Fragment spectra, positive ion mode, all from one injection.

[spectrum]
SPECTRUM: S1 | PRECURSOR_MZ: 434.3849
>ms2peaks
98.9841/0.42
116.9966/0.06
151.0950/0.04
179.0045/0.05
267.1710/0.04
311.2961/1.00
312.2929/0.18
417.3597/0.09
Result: Ion formula C24H52NO5+; adduct and structure open. Much of the strong signal is not assigned to this ion. It comes off at 492 s.

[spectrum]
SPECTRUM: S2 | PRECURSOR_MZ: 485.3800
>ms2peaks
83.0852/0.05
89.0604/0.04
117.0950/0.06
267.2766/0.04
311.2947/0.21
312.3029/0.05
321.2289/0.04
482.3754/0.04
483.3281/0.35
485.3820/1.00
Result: Ion formula probably C28H53O6+. This scan alone may not settle the call. It comes off at 478 s.

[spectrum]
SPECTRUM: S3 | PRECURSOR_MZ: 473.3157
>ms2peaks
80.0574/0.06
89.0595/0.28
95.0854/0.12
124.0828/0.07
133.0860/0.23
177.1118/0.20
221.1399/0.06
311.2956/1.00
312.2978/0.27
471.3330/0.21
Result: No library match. No confident formula. By mass alone: 95.0854 C7H11+, 89.0595 C4H9O2+. It comes off at 477 s.

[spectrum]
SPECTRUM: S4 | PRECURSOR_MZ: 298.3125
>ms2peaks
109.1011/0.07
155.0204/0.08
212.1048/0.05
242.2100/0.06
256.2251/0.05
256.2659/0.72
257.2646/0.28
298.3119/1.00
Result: Likely formula C19H39NO ([M+H]+, ion C19H40NO+). This scan alone may not settle the call. It comes off at 476 s.
Fragment ions: 109.1011 C8H13+; 256.2659 C16H34NO+ loss of C3H6; 298.3119 precursor

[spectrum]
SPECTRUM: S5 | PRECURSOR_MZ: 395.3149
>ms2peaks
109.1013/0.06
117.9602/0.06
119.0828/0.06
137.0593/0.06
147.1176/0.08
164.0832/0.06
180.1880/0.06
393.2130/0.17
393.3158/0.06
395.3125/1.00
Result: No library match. No confident formula. By mass alone: 147.1176 C11H15+, 109.1013 C8H13+. It comes off at 495 s.

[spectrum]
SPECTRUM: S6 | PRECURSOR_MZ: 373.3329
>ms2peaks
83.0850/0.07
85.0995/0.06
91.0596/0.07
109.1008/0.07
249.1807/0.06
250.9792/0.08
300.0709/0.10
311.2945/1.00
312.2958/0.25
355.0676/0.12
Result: Ion formula probably C22H45O4+. It comes off at 495 s.
Structure candidates for C22H44O4 [M+H]+, most likely first: 2-(2-hydroxyethoxy)ethyl octadecanoate, CCCCCCCCCCCCCCCCCC(=O)OCCOCCO: 0.38; 2-(2-hydroxyethoxy)ethyl 16-methylheptadecanoate, CC(C)CCCCCCCCCCCCCCC(=O)OCCOCCO: 0.07; none of these: 0.55
Fragment ions: 83.0850 C6H11+; 109.1008 C8H13+; 311.2945 C20H39O2+ loss of C2H6O2

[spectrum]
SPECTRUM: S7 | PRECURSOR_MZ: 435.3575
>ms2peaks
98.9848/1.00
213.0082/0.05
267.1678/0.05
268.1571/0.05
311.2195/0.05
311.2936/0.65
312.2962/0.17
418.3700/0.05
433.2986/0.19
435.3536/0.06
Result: Ion formula C24H52O4P+; adduct and structure open. This scan alone may not settle the call. It comes off at 495 s.

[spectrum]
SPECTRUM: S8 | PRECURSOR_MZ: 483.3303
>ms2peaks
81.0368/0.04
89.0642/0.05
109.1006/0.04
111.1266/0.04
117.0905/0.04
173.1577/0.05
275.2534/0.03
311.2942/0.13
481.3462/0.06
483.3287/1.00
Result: Ion formula probably C25H48NaO7+. This ion alone may not settle the call. It comes off at 479 s.

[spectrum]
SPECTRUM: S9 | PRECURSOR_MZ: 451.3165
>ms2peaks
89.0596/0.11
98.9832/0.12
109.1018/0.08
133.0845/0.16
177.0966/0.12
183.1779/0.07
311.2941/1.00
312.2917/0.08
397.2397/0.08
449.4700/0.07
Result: Ion formula probably C28H44NaO3+. This ion alone may not settle the call. It comes off at 479 s.
Fragment ions: 109.1018 C8H13+; 311.2941 C20H39O2+

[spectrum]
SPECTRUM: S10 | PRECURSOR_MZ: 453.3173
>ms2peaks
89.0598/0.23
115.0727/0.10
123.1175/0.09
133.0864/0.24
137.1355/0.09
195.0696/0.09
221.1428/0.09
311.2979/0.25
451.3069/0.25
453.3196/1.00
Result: Ion formula probably C24H46NaO6+. It comes off at 480 s.

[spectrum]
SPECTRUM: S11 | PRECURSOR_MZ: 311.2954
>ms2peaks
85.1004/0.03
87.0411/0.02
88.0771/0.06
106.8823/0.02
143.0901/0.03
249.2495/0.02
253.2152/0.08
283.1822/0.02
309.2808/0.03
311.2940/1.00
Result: Ion formula probably C20H39O2+. It comes off at 484 s.

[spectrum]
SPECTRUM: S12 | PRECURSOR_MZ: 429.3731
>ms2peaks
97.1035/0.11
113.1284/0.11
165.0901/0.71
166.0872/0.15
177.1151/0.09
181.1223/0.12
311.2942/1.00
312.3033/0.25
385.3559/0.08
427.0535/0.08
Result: Ion formula probably C29H49O2+. This scan alone may not settle the call. It comes off at 485 s.
Fragment ions: 181.1223 C11H17O2+; 311.2942 C20H39O2+

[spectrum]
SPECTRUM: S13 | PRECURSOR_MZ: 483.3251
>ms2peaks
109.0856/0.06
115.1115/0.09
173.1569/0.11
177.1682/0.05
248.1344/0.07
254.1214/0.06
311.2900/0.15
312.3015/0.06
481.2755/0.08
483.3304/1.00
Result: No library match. No confident formula. It comes off at 480 s.

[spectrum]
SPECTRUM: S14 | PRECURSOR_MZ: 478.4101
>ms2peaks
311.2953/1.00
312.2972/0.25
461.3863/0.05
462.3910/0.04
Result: Ion formula C26H56NO6+; adduct and structure open. Much of the strong signal is not assigned to this ion. It comes off at 492 s.

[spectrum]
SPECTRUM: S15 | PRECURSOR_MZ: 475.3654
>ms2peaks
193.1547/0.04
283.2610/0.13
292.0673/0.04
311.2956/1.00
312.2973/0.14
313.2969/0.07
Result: Ion formula probably C26H51O7+. This scan alone may not settle the call. It comes off at 483 s.
Fragment ions: 311.2956 C20H39O2+

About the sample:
Species: Homo sapiens
Mass spectrometer: maXis
Preparation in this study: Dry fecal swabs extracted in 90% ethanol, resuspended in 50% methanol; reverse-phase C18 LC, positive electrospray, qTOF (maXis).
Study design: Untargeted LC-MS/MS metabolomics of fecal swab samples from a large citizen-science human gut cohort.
Clinical group: unhealthy (not otherwise specified)
Material: feces
Extract: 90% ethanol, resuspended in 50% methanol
Dataset: AmericanGut3K dataset
